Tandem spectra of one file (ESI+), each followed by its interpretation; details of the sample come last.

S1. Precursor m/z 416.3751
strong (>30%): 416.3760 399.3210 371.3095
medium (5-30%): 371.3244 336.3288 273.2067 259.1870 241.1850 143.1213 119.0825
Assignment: Best ion formula, uncertain: C24H50NO4+. A better scan would help confirm this. Observed at 4.3 min.

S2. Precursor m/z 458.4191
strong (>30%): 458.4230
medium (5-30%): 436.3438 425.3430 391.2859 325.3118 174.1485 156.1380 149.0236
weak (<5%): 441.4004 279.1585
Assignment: Main product ions: 325.3118 C21H41O2+, 174.1485 C9H20NO2+, 156.1380 C9H18NO+. C27H56NO4+; most likely C27H55NO4 as [M+H]+. No structure assigned. Observed at 5.1 min.

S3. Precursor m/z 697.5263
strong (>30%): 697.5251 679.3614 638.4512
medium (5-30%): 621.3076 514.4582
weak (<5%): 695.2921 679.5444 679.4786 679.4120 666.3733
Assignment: The ion is C37H75N2NaO6P+. A better scan would help confirm this. Observed at 5.2 min.

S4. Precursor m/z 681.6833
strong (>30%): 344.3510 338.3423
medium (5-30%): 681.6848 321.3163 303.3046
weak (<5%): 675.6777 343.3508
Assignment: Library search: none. Ranked ion formulas (unconfirmed): C43H89N2O3+, score 0.42. Observed at 4.5 min.

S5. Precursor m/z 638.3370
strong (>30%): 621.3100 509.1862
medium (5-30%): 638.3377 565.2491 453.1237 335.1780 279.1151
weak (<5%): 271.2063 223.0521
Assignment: Best ion formula, uncertain: C33H54NO7P2+. Confidence 0.59. Observed at 4.9 min.
Ranked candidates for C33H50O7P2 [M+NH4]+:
CC(C)(C)c1ccc(OP2OCC3(CO2)COP(=O)(Oc2ccc(C(C)(C)C)cc2C(C)(C)C)OC3)c(C(C)(C)C)c1 39%
other 61%

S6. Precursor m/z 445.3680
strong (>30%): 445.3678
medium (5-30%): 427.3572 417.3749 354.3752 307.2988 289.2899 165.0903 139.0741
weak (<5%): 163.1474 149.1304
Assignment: The ion is C29H49O3+. Confidence 0.98. Observed at 5.1 min.

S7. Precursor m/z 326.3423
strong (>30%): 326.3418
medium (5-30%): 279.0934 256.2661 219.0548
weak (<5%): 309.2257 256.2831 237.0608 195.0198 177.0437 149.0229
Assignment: Best ion formula, uncertain: C21H44NO+. Observed at 4.1 min.

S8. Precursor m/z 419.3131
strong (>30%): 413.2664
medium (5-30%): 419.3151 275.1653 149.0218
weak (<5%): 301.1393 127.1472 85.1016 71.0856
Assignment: Best ion formula, uncertain: C26H43O4+. A better scan would help confirm this. Much of the strong signal is not assigned to this ion. Observed at 5.0 min.

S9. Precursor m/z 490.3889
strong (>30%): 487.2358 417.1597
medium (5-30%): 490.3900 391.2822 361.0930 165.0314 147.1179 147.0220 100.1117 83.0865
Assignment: Best ion formula, uncertain: C30H52NO4+. A better scan would help confirm this. Much of the strong signal is not assigned to this ion. Observed at 5.2 min.

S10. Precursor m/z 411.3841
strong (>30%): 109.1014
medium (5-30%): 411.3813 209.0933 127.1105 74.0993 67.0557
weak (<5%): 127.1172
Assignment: The ion is C26H51O3+. Likely class: Fatty Acyls. A better scan would help confirm this. Confidence 0.96. Observed at 4.6 min.

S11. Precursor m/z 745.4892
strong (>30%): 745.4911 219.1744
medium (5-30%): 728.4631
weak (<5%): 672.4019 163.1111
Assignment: Assigned ions: 728.4631 C44H62N3O6+, 219.1744 C15H23O+, 163.1111 C11H15O+. [M+NH4]+ of C44H61N3O6; best candidate, uncertain: CC(C)(C)c1cc(Cn2c(=O)n(Cc3cc(C(C)(C)C)c(O)c(C(C)(C)C)c3)c(=O)n(Cc3cc(C(C)(C)C)c(O)c(C(C)(C)C)c3)c2=O)ccc1O. Likely class: Benzene and substituted derivatives. Confidence 0.67. Observed at 4.2 min.
Ranked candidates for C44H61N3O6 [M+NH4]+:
CC(C)(C)c1cc(Cn2c(=O)n(Cc3cc(C(C)(C)C)c(O)c(C(C)(C)C)c3)c(=O)n(Cc3cc(C(C)(C)C)c(O)c(C(C)(C)C)c3)c2=O)ccc1O 67%
other 33%

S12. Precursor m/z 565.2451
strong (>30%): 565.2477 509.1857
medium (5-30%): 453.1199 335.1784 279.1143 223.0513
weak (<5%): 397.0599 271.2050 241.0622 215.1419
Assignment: Peaks explained: 509.1857 C25H35O7P2+, 453.1199 C21H27O7P2+, 397.0599 C17H19O7P2+, 271.2050 C19H27O+. Best ion formula, uncertain: C29H43O7P2+. Confidence 0.58. Observed at 4.8 min.

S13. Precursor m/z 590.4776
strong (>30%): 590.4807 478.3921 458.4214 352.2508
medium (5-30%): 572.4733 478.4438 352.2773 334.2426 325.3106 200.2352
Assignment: Tentatively 3-hydroxy-2-(pentadecanoylamino)octadecane-1-sulfonic acid, CCCCCCCCCCCCCCCC(O)C(CS(=O)(=O)O)NC(=O)CCCCCCCCCCCCCC or a related isomer (C33H67NO5S, [M+H]+). A better scan would help confirm this. Confidence 0.53. Observed at 5.0 min.
Ranked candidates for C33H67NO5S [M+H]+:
2-(hexadecanoylamino)-3-hydroxyheptadecane-1-sulfonic acid, CCCCCCCCCCCCCCCC(=O)NC(CS(=O)(=O)O)C(O)CCCCCCCCCCCCCC 13%
3-hydroxy-2-(pentadecanoylamino)octadecane-1-sulfonic acid, CCCCCCCCCCCCCCCC(O)C(CS(=O)(=O)O)NC(=O)CCCCCCCCCCCCCC 4%
other 83%

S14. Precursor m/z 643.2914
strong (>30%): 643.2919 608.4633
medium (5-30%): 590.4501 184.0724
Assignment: Best ion formula, uncertain: C33H50NaO7P2+. A better scan would help confirm this. Much of the strong signal is not assigned to this ion. Observed at 5.2 min.

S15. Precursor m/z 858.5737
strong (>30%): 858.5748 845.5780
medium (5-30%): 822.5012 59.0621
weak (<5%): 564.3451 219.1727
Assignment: Best ion formula, uncertain: C50H76N5O7+. This ion alone may not settle the call. Observed at 5.3 min.

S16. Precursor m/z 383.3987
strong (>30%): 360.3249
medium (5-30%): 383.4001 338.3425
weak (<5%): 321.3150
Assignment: Best ion formula, uncertain: C24H51N2O+. A better scan would help confirm this. Much of the strong signal is not assigned to this ion. Observed at 4.5 min.

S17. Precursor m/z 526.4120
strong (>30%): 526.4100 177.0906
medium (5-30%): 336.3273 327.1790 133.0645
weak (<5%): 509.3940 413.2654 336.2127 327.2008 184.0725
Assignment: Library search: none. Ranked ion formulas (unconfirmed): C30H56NO6+, score 0.52. Observed at 4.3 min.

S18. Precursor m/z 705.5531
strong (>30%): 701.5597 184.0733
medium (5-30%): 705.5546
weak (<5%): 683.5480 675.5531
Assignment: Best ion formula, uncertain: C38H78N2O7P+. Much of the strong signal is not assigned to this ion. Observed at 5.3 min.

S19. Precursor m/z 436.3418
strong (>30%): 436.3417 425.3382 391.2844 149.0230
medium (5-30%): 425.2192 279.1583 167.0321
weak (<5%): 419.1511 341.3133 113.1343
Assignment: C26H46NO4+; most likely C26H42O4 as [M+NH4]+. No structure assigned. Likely class: Benzene and substituted derivatives. A better scan would help confirm this. Confidence 0.88. Observed at 5.1 min.

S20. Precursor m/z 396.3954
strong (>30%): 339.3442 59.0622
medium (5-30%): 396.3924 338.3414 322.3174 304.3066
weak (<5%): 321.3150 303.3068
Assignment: Best ion formula, uncertain: C24H50N3O+. This ion alone may not settle the call. Much of the strong signal is not assigned to this ion. Observed at 4.6 min.

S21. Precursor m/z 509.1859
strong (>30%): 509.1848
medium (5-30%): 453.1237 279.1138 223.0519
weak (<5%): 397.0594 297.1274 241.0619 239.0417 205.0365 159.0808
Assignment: Reads as metal adduct ion. Confidence 0.66. Observed at 4.8 min.

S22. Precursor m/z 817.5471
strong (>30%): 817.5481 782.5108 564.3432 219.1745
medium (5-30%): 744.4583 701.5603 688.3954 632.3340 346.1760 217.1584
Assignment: C48H73N4O7+; most likely C48H69N3O7 as [M+NH4]+. No structure assigned. Likely class: Benzene and substituted derivatives. Confidence 0.74. Observed at 5.3 min.
Ranked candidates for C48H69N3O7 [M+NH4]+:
CC(C)(C)c1cc(Cn2c(=O)n(Cc3cc(C(C)(C)C)c(O)c(C(C)(C)C)c3)c(=O)n(C(O)c3cc(C(C)(C)C)c(O)c(C(C)(C)C)c3)c2=O)cc(C(C)(C)C)c1O (in silico) 12%
CC(C)(C)c1cc(Cn2c(=O)n(Cc3cc(C(C)(C)C)c(O)c(C(C)(C)C)c3)c(=O)n(Cc3cc(C(C)(C)C)c(O)c(C(C)(C)CO)c3)c2=O)cc(C(C)(C)C)c1O (in silico) 4%
other 84%

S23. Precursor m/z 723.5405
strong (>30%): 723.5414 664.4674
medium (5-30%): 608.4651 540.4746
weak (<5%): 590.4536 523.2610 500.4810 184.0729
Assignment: Tentatively the lipid SM 34:2;O2 (C39H77N2O6P, [M+Na]+). Confidence 0.54. Observed at 5.3 min.

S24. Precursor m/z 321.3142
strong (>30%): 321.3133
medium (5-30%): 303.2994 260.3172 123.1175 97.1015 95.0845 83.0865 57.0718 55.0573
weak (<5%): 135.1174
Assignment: Best ion formula, uncertain: C22H41O+. A better scan would help confirm this. Observed at 4.5 min.

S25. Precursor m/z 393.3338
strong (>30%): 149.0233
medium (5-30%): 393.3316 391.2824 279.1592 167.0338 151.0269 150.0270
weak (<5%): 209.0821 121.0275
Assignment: Best ion formula, uncertain: C25H45O3+. Possibly formed in the source. Observed at 5.2 min.

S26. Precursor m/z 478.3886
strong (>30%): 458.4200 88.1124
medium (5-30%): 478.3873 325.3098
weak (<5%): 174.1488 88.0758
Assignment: Best ion formula, uncertain: C29H52NO4+. A better scan would help confirm this. Observed at 5.0 min.

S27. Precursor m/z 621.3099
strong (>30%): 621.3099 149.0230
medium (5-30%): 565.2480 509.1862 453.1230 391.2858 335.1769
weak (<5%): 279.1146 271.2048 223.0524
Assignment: C33H51O7P2+; most likely C33H50O7P2 as [M+H]+. No structure assigned. A better scan would help confirm this. Confidence 0.88. Observed at 5.1 min.
Ranked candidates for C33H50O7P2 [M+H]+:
CC(C)(C)c1ccc(OP2OCC3(CO2)COP(=O)(Oc2ccc(C(C)(C)C)cc2C(C)(C)C)OC3)c(C(C)(C)C)c1 29%
CC(C)(C)c1ccc(OP2(=O)OCC3(CO2)COP(=O)(c2ccc(C(C)(C)C)cc2C(C)(C)C)OC3)c(C(C)(C)C)c1 (in silico) 3%
other 68%

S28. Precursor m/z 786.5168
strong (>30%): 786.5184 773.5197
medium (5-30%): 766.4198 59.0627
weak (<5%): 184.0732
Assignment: Best ion formula, uncertain: C46H68N5O6+. This ion alone may not settle the call. Observed at 4.3 min.

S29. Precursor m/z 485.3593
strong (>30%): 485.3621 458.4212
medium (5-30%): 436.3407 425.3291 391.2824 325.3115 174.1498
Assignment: Best ion formula, uncertain: C29H50NaO4+. This ion alone may not settle the call. Much of the strong signal is not assigned to this ion. Observed at 5.1 min.

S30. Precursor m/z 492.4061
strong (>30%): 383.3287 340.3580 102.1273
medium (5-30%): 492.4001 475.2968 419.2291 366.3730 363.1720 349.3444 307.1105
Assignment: Main product ions: 383.3287 C27H43O+, 340.3580 C22H46NO+. Best ion formula, uncertain: C30H54NO4+. Confidence 0.58. Observed at 5.4 min.

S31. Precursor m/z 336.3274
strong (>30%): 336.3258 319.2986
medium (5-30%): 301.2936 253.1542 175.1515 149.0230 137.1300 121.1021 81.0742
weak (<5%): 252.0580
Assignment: Best ion formula, uncertain: C22H42NO+. Confidence 0.78. Observed at 4.3 min.

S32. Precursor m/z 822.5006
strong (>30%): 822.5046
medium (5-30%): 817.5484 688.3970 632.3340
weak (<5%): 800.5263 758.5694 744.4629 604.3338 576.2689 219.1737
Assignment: Best ion formula, uncertain: C48H69N3NaO7+. This ion alone may not settle the call. Confidence 0.58. Observed at 5.1 min.

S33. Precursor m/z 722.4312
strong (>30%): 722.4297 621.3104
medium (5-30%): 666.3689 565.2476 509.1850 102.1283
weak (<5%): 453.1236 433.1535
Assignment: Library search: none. No formula scored well. Mass differences fit C4H8 to 666.3689. By mass alone: 102.1283 C6H16N+. Observed at 4.8 min.

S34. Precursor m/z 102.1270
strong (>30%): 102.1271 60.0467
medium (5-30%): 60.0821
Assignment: Best ion formula, uncertain: C6H16N+. Observed at 5.2 min.

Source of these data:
Source: Mus musculus
This injection: treatment: maternal Western diet plus BPA; material: plasma; time: 10 months
Dataset: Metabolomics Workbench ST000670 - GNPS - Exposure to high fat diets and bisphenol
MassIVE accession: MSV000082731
